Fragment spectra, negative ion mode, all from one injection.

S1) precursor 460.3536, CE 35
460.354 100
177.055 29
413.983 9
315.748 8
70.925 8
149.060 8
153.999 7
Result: Tentative formulas, best first: C25H51NO4P- (42% of fragment height). The first would be C25H52NO4P as [M-H]-. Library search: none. Elutes at 4.9 min.

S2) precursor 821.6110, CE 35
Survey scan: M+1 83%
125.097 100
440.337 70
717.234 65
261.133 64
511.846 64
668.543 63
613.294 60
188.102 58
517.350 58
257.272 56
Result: Tentative composition C48H85O10-. This scan alone may not settle the call. Some main peaks are unassigned, so the spectrum may be mixed. Elutes at 4.9 min.

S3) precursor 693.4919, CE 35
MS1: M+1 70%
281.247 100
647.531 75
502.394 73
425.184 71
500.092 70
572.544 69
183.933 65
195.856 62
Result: Tentative composition C38H68F3O7-. This ion alone may not settle the call. Some main peaks are unassigned, so the spectrum may be mixed. Elutes at 4.9 min.

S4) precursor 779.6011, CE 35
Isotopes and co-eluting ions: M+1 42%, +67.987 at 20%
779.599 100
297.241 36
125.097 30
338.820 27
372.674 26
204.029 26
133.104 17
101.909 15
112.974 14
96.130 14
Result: Ion formula C46H83O9-; adduct and structure open. This scan alone may not settle the call. Elutes at 4.9 min.

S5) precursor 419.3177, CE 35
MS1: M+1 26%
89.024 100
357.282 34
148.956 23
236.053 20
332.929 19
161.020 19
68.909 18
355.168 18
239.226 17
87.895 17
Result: Tentative formulas, best first: C26H43O4- (29% of fragment height). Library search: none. Elutes at 4.9 min.

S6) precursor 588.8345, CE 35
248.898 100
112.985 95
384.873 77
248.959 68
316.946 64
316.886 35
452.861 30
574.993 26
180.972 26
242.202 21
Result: Reads as inorganic or metal-containing ion. Confidence 0.80. The spectrum may be mixed. Elutes at 5.0 min.

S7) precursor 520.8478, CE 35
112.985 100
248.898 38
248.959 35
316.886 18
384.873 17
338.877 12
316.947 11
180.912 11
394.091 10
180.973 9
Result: Reads as inorganic or metal-containing ion. Confidence 0.80. The spectrum may be mixed. Elutes at 5.0 min.

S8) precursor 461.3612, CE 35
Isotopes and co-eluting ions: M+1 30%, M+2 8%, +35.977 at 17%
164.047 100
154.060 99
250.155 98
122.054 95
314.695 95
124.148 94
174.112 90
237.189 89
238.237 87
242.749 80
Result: Tentative composition C29H49O4-. This scan alone may not settle the call. Some main peaks are unassigned, so the spectrum may be mixed. Elutes at 5.0 min.

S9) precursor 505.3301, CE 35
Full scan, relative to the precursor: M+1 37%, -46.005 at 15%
459.325 100 C32H43O2- loss of CH2O2
164.927 11
459.355 9
191.894 7
380.155 6
103.085 6
70.048 6
Result: Tentative composition C33H45O4-. This scan alone may not settle the call. Confidence 0.73. Elutes at 5.0 min.

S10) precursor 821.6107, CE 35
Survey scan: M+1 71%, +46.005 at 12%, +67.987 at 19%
125.096 100 C8H13O-
281.247 71 C18H33O2-
295.226 59 C18H31O3-
525.376 57 C30H53O7-
539.358 41 C30H51O8-
682.568 34
187.096 34 C9H15O4-
364.786 29
299.762 28
255.206 25
Result: Tentative composition C48H85O10-. Elutes at 5.0 min.

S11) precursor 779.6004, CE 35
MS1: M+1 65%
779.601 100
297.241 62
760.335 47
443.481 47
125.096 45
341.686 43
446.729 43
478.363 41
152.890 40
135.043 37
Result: Ion formula C46H83O9-; adduct and structure open. This scan alone may not settle the call. Elutes at 5.0 min.

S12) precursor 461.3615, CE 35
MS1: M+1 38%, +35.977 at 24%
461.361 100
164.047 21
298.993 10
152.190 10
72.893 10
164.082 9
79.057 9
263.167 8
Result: Tentative composition C29H49O4-. This scan alone may not settle the call. Elutes at 5.0 min.

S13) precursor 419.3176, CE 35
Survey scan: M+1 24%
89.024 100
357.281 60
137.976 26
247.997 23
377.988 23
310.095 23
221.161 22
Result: Tentative formulas, best first: C26H43O4- (42% of fragment height). The first would be C26H44O4 as [M-H]-. If C26H43O4-: main product ions: 357.281 C24H37O2-, 89.024 C3H5O3-. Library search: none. Elutes at 5.0 min.

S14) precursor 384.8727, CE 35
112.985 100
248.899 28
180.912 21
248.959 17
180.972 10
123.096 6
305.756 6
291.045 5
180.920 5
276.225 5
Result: Reads as inorganic or metal-containing ion. Confidence 0.80. The spectrum may be mixed. Elutes at 5.0 min.

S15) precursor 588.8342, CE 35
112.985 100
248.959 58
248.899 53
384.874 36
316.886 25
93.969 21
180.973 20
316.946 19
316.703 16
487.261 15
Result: Reads as inorganic or metal-containing ion. Confidence 0.80. The spectrum may be mixed. Elutes at 5.0 min.

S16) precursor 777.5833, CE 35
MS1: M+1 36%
777.584 100 C46H81O9- precursor
125.096 58 C8H13O-
499.365 47 C28H51O7-
668.023 37
327.116 36
187.097 34 C9H15O4-
239.091 33 C12H15O5-
448.248 33
323.350 32
216.927 30
Result: Tentative composition C46H81O9-. Elutes at 5.1 min.

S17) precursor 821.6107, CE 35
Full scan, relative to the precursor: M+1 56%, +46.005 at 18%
125.096 100 C8H13O-
295.226 100 C18H31O3-
187.097 64 C9H15O4-
281.247 59 C18H33O2-
447.219 47
677.052 36
380.704 34
495.545 34 C34H71O-
417.354 33
327.383 30
Result: Tentative composition C48H85O10-. Elutes at 5.1 min.

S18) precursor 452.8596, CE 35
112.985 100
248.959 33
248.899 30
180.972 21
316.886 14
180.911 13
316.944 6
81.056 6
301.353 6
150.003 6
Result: Reads as inorganic or metal-containing ion. Confidence 0.80. The spectrum may be mixed. Elutes at 5.1 min.

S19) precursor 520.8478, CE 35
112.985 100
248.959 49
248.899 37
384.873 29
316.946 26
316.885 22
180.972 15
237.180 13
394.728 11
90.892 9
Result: Reads as inorganic or metal-containing ion. Confidence 0.80. The spectrum may be mixed. Elutes at 5.1 min.

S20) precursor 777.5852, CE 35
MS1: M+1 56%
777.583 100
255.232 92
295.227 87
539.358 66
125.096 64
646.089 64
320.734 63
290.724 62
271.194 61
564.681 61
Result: Ion formula C46H81O9-; adduct and structure open. This scan alone may not settle the call. Elutes at 5.1 min.

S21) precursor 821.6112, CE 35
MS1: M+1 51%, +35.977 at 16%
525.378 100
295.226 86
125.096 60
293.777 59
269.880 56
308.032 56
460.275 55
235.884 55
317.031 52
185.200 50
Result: Tentative composition C48H85O10-. This scan alone may not settle the call. Some main peaks are unassigned, so the spectrum may be mixed. Elutes at 5.1 min.

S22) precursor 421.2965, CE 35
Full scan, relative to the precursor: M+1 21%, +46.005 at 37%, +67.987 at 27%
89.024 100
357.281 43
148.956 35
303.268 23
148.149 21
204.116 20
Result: Mass differences fit CH2O2 + H2O to 357.281. Tentative formulas, best first: C22H45O5S- (87% of fragment height). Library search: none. Elutes at 5.1 min.

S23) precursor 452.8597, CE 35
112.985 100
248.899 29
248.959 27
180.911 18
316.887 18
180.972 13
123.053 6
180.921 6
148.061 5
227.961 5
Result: Reads as inorganic or metal-containing ion. Confidence 0.80. The spectrum may be mixed. Elutes at 5.2 min.

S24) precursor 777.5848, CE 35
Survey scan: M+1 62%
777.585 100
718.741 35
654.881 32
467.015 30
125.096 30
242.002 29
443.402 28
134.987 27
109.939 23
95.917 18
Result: Ion formula C46H81O9-; adduct and structure open. This scan alone may not settle the call. Some main peaks are unassigned, so the spectrum may be mixed. Elutes at 5.2 min.

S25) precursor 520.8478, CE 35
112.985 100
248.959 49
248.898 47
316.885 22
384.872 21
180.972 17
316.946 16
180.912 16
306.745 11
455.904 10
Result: Reads as inorganic or metal-containing ion. Confidence 0.80. The spectrum may be mixed. Elutes at 5.2 min.

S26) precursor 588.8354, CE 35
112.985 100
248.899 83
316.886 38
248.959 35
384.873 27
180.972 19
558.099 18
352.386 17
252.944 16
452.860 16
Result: Reads as inorganic or metal-containing ion. Confidence 0.80. The spectrum may be mixed. Elutes at 5.2 min.

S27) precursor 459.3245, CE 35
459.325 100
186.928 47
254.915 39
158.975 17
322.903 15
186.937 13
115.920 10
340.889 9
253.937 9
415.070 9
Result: Ion formula C32H43O2-; adduct and structure open. This ion alone may not settle the call. Some main peaks are unassigned, so the spectrum may be mixed. The spectrum may be mixed. Elutes at 5.2 min.

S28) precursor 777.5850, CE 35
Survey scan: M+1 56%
777.580 100 C46H81O9- precursor
255.231 62 C16H31O2-
125.097 37 C8H13O-
197.225 31 C14H29-
126.843 31
123.093 25
113.957 23
111.106 22
105.944 20
Result: Tentative composition C46H81O9-. Elutes at 5.2 min.

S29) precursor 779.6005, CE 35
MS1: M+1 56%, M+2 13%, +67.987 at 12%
779.601 100 C46H83O9- precursor
255.232 36 C16H31O2-
125.096 23 C8H13O-
297.242 23 C18H33O3-
499.361 20 C28H51O7-
261.132 14 C12H21O6-
460.776 14
650.432 12
134.988 11
99.062 7
Result: C46H83O9-; most likely C46H84O9 as [M-H]-. No structure assigned. This scan alone may not settle the call. Confidence 0.91. Elutes at 5.2 min.

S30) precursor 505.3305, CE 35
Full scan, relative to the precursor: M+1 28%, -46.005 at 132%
459.325 100 C32H43O2- loss of CH2O2
164.926 4
407.098 2
151.852 2
472.492 2
96.921 2
Result: Tentative composition C33H45O4-. This scan alone may not settle the call. Confidence 0.83. Elutes at 5.2 min.

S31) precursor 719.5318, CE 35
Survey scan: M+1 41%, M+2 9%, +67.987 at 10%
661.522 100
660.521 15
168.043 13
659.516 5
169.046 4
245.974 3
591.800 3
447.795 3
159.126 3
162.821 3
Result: Probably SM 32:1;O2, C37H75N2O6P, as [M+HCOO]-. This scan alone may not settle the call. Confidence 0.81. Elutes at 5.2 min.

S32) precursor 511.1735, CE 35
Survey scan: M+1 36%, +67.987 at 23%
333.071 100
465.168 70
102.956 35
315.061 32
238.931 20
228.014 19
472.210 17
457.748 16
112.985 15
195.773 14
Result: Mass differences fit CH2O2 to 465.168. Tentative formulas, best first: C27H31N2O4S2- (63% of fragment height). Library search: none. Elutes at 5.3 min.

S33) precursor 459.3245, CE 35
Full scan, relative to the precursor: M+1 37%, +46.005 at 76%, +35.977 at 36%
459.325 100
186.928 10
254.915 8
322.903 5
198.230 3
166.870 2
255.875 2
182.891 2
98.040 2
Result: Ion formula C32H43O2-; adduct and structure open. This ion alone may not settle the call. Elutes at 5.3 min.

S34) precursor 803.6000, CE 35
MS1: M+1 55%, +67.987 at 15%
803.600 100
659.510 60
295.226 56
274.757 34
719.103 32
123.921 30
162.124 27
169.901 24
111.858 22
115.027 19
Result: Ion formula C48H83O9-; adduct and structure open. This scan alone may not settle the call. Some main peaks are unassigned, so the spectrum may be mixed. Elutes at 5.3 min.

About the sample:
Organism: Homo sapiens
Instrument: Obitrap ID-X Tribrid
Method: HILIC, negative ESI, metabolomics
Decomposition stage: Fresh
Clinical group: deceased body donor
Time: 2-10 days (fresh, pre-placement)
Material: tibial bone
Dataset: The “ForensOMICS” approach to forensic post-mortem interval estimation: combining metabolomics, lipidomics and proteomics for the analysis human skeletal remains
